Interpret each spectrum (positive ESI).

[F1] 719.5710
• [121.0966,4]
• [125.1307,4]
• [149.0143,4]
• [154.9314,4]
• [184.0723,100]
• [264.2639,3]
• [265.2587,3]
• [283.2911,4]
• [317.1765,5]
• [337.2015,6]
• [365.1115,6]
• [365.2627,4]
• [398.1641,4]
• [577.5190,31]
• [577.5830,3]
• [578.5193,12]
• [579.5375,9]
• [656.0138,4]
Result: C39H80N2O7P+; most likely C39H79N2O7P as [M+H]+. No structure assigned. This scan alone may not settle the call. (p = 0.85). tR 7.7 min.
Fragment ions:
m/z 184.0723 C9H12O4+•

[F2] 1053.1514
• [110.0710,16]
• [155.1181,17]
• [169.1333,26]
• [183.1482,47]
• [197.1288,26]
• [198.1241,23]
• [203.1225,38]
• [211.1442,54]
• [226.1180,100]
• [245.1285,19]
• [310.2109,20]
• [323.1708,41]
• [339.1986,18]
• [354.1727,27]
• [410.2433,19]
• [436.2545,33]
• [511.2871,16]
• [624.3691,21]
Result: Small ions: 155.1181 C8H15N2O+, 110.0710 C5H8N3+. Possible markers: 110.0710 (histidine immonium). tR 5.2 min.

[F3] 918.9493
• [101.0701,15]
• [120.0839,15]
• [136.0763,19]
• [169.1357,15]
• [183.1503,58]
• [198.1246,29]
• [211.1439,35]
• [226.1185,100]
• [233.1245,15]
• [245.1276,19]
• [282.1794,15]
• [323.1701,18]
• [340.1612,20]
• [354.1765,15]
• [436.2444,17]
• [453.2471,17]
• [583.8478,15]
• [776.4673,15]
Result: Small ions: 136.0763 C8H10NO+, 101.0701 C4H9N2O+. Possible markers: 136.0763 (tyrosine immonium). tR 5.4 min.

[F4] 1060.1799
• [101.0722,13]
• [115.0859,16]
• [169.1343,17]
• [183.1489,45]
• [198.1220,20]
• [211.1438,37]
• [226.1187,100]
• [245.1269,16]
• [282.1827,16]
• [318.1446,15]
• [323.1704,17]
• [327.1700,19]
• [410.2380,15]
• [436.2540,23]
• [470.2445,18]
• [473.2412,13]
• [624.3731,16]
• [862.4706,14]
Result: Small ions: 169.1343 C9H17N2O+, 115.0859 C5H11N2O+. tR 5.1 min.

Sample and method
Organism or sample type: Homo sapiens
Acquired on: maXis
Study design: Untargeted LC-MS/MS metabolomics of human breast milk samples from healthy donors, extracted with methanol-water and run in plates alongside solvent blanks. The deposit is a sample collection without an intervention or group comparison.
Material: breast milk
Extract: methanol-water (4:1)
Clinical group: healthy
Method: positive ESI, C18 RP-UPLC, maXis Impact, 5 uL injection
